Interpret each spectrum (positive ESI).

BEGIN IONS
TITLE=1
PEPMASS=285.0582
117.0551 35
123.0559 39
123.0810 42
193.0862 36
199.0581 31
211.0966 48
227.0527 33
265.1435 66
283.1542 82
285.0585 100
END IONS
Tentative composition C10H14NaO8+. Another ion of the same compound would help confirm this. Retention time: 1.9 min.

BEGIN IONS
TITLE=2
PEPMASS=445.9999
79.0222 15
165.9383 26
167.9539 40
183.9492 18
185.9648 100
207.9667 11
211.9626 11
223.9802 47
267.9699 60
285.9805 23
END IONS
Reads as inorganic or metal-containing ion. (p = 0.80). Retention time: 1.9 min.

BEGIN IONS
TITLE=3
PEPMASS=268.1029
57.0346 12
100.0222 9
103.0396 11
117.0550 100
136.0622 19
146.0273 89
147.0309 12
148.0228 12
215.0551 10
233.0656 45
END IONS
Tentative composition C9H18NO8+. Another ion of the same compound would help confirm this. (p = 0.66). Retention time: 1.9 min.
Fragment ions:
233.0656 C9H13O7+ loss of H2O + NH3
215.0551 C9H11O6+ loss of 2 H2O + NH3
117.0550 C5H9O3+
103.0396 C4H7O3+
57.0346 C3H5O+

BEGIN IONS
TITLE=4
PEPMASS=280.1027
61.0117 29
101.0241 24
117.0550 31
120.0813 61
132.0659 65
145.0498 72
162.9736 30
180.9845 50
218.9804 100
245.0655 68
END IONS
Tentative composition C10H18NO8+. (p = 0.55). Retention time: 1.9 min.
Fragment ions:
245.0655 C10H13O7+ loss of H2O + NH3
145.0498 C6H9O4+
132.0659 C5H10NO3+
120.0813 C8H10N+
117.0550 C5H9O3+
101.0241 C4H5O3+

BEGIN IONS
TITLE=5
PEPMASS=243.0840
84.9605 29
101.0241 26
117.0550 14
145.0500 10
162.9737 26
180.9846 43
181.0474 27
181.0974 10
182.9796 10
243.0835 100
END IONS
Small ions: 117.0550 C5H9O3+, 101.0241 C4H5O3+. No confident formula. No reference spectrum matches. Retention time: 1.9 min.

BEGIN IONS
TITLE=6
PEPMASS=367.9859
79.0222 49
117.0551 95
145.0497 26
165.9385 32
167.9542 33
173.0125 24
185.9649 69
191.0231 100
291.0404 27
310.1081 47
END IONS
Small ions: 117.0551 C5H9O3+. Candidate ion formulas, none certain: C9H12N3O7P2S+ (score 0.12, explains 89%). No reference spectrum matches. Retention time: 1.9 min.

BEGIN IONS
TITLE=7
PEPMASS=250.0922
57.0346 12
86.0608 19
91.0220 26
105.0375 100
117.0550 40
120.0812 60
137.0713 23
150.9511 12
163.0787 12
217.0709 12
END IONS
Small ions: 137.0713 C7H9N2O+, 117.0550 C5H9O3+, 86.0608 C4H8NO+. No confident formula. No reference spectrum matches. Retention time: 1.9 min.

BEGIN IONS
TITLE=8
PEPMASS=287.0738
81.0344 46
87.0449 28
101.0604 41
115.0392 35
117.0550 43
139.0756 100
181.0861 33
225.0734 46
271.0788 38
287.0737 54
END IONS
Small ions: 117.0550 C5H9O3+, 115.0392 C5H7O3+, 101.0604 C5H9O2+, 87.0449 C4H7O2+, 81.0344 C5H5O+. No confident formula. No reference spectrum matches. Retention time: 1.9 min.

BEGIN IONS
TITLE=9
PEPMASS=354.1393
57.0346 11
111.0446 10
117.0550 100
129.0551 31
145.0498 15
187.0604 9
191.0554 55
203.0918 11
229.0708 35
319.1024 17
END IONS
Ion C13H24NO10+, likely [M+NH4]+ of C13H20O10; structure open. (p = 0.77). Retention time: 1.9 min.
Fragment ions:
319.1024 C13H19O9+ loss of H2O + NH3
229.0708 C10H13O6+
203.0918 C9H15O5+
191.0554 C7H11O6+
187.0604 C8H11O5+
145.0498 C6H9O4+
129.0551 C6H9O3+
117.0550 C5H9O3+
111.0446 C6H7O2+
57.0346 C3H5O+

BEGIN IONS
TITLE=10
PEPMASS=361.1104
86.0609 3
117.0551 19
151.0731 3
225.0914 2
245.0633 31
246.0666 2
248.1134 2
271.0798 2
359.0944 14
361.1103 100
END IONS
Tentative composition C13H22NaO10+. (p = 0.77). Retention time: 1.9 min.
Fragment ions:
361.1103 precursor
271.0798 C10H16NaO7+ loss of C3H6O3
245.0633 C8H14NaO7+
151.0731 C7H12NaO2+
117.0551 C5H9O3+

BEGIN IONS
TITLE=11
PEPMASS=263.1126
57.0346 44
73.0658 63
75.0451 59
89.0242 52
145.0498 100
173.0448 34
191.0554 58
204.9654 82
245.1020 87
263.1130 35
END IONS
Mass differences fit H2O to 245.1020. Small ions: 89.0242 C3H5O3+, 75.0451 C3H7O2+, 73.0658 C4H9O+. No confident formula. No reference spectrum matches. Retention time: 1.9 min.

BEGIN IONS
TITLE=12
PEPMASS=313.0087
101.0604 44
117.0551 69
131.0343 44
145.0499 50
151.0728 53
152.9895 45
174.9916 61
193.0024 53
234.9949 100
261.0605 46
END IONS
Small ions: 101.0604 C5H9O2+. No confident formula. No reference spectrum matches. Retention time: 1.9 min.

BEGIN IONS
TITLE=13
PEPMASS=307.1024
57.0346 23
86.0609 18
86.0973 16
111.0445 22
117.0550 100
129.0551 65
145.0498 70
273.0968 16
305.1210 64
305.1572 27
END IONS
Mass differences fit C6H10O5 to 145.0498. Small ions: 129.0551 C6H9O3+, 117.0550 C5H9O3+, 111.0445 C6H7O2+, 86.0973 C5H12N+, 86.0609 C4H8NO+. No confident formula. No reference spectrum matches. Retention time: 1.9 min.

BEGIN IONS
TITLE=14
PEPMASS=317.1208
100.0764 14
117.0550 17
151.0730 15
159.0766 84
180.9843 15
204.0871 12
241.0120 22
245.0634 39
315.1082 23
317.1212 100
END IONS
Tentative composition C12H22NaO8+. Another ion of the same compound would help confirm this. Retention time: 1.9 min.

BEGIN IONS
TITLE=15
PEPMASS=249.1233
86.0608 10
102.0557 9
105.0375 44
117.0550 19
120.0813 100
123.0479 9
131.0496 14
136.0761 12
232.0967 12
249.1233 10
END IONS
Ion C13H17N2O3+, likely [M+H]+ of C13H16N2O3; structure open. (p = 0.72). Retention time: 1.9 min.
Fragment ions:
249.1233 precursor
232.0967 C13H14NO3+ loss of NH3
136.0761 C8H10NO+
131.0496 C9H7O+
120.0813 C8H10N+
117.0550 C5H9O3+
102.0557 C4H8NO2+
86.0608 C4H8NO+

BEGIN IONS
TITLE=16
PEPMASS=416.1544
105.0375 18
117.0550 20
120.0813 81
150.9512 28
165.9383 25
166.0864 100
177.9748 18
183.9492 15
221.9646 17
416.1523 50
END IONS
Tentative composition C18H26NO10+. (p = 0.53). Retention time: 1.9 min.
Fragment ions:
416.1523 precursor
177.9748 C4H2O8+•
166.0864 C9H12NO2+
120.0813 C8H10N+
117.0550 C5H9O3+

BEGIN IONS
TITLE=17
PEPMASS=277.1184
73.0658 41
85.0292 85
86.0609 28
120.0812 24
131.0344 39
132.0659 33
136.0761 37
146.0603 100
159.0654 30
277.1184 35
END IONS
Ion C14H17N2O4+, likely [M+H]+ of C14H16N2O4; structure open. (p = 0.81). Retention time: 1.9 min.
Fragment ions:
159.0654 C7H11O4+
146.0603 C9H8NO+
136.0761 C8H10NO+
132.0659 C5H10NO3+
131.0344 C5H7O4+
120.0812 C8H10N+
86.0609 C4H8NO+
85.0292 C4H5O2+
73.0658 C4H9O+

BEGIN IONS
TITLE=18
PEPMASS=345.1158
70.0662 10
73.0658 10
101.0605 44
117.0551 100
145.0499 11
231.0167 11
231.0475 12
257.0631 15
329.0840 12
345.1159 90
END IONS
Tentative composition C13H22NaO9+. Another ion of the same compound would help confirm this. (p = 0.74). Retention time: 1.9 min.
Fragment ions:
345.1159 precursor
329.0840 C12H18NaO9+ loss of CH4
257.0631 C9H14NaO7+ loss of C4H8O2
231.0475 C7H12NaO7+
145.0499 C6H9O4+
117.0551 C5H9O3+
101.0605 C5H9O2+
73.0658 C4H9O+

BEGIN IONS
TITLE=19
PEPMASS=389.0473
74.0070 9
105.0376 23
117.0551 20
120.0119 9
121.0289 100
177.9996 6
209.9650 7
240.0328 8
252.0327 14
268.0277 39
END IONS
Small ions: 117.0551 C5H9O3+. Candidate ion formulas, none certain: C14H17N2O7S2+ (score 0.39, explains 82%). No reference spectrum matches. Retention time: 1.9 min.

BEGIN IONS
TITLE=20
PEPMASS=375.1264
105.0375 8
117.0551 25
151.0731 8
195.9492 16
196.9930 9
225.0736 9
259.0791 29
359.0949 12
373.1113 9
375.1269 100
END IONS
Small ions: 117.0551 C5H9O3+. No confident formula. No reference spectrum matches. Retention time: 1.9 min.

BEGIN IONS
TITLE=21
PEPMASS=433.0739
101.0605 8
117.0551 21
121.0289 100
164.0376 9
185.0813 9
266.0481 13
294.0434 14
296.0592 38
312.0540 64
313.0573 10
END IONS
Small ions: 117.0551 C5H9O3+, 101.0605 C5H9O2+. Candidate ion formulas, none certain: C16H21N2O8S2+ (score 0.25, explains 100%). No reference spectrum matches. Retention time: 1.9 min.

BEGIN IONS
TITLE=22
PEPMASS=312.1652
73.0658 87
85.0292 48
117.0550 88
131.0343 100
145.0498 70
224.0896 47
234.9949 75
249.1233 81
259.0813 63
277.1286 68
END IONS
Tentative composition C12H26NO8+. (p = 0.84). Retention time: 1.9 min.
Fragment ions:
277.1286 C12H21O7+ loss of H2O + NH3
145.0498 C6H9O4+
131.0343 C5H7O4+
117.0550 C5H9O3+
85.0292 C4H5O2+
73.0658 C4H9O+

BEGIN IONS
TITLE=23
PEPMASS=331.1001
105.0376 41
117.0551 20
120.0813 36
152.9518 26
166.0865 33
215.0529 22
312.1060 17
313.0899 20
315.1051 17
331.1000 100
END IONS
Mass differences fit H2O to 313.0899. Small ions: 120.0813 C8H10N+, 117.0551 C5H9O3+. No confident formula. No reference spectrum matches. Retention time: 1.9 min.

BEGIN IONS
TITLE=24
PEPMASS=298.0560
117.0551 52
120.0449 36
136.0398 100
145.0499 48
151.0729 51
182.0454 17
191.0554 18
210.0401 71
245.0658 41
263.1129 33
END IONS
Ion C12H12NO8+, likely [M+H]+ of C12H11NO8; structure open. (p = 0.83). Retention time: 1.9 min.
Fragment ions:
210.0401 C9H8NO5+ loss of C3H4O3
182.0454 C8H8NO4+
145.0499 C6H9O4+
136.0398 C7H6NO2+
120.0449 C7H6NO+

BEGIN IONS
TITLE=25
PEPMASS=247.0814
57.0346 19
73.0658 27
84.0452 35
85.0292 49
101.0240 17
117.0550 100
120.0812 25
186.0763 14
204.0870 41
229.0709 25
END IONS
Mass differences fit H2O to 229.0709, C6H10O4 to 101.0240, C6H10O5 to 85.0292. Small ions: 120.0812 C8H10N+, 117.0550 C5H9O3+, 101.0240 C4H5O3+, 85.0292 C4H5O2+, 84.0452 C4H6NO+. No confident formula. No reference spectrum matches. Retention time: 2.0 min.

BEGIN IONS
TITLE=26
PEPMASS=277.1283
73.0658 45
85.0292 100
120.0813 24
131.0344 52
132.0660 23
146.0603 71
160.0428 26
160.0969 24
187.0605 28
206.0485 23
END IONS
Small ions: 132.0660 C5H10NO3+, 120.0813 C8H10N+, 85.0292 C4H5O2+. No confident formula. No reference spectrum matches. Retention time: 2.0 min.

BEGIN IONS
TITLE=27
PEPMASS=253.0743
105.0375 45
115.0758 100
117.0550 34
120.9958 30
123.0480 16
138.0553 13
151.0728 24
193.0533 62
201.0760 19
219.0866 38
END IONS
Mass differences fit H2S to 219.0866, C2H4O2 to 193.0533. Candidate ion formulas, none certain: C9H17O6S+ (score 0.61, explains 84%). The first would be C9H16O6S as [M+H]+. Under C9H17O6S+: assigned ions: 219.0866 C9H15O6+, 201.0760 C9H13O5+, 193.0533 C7H13O4S+, 123.0480 C4H11O2S+, 120.9958 C3H5O3S+, 117.0550 C5H9O3+, 115.0758 C6H11O2+, 105.0375 C4H9OS+. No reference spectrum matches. Retention time: 2.0 min.

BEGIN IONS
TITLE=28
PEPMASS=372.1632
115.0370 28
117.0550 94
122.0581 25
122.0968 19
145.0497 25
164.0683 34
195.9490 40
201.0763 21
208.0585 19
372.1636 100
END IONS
Small ions: 122.0968 C8H12N+, 117.0550 C5H9O3+. No confident formula. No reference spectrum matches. Retention time: 2.0 min.

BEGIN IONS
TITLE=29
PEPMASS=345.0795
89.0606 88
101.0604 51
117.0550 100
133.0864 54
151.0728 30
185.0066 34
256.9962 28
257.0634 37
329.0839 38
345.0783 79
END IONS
Small ions: 133.0864 C6H13O3+, 117.0550 C5H9O3+, 101.0604 C5H9O2+, 89.0606 C4H9O2+. No confident formula. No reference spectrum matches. Retention time: 2.0 min.

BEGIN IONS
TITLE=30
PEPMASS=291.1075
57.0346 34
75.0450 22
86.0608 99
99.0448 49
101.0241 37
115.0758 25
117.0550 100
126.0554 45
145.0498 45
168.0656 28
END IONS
Tentative composition C12H19O8+. (p = 0.72). Retention time: 2.0 min.
Fragment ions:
145.0498 C6H9O4+
117.0550 C5H9O3+
115.0758 C6H11O2+
101.0241 C4H5O3+
99.0448 C5H7O2+
75.0450 C3H7O2+
57.0346 C3H5O+

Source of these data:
Organism: Fusarium fujikuroi
Instrument: Q Exactive
Study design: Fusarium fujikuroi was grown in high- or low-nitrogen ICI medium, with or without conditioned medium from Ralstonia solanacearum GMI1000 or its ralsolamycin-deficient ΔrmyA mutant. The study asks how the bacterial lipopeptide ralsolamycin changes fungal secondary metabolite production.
Medium: high-nitrogen ICI medium (60 mM NH4NO3)
Treatment: unconditioned medium control
Material: culture extract
Study: Fusarium
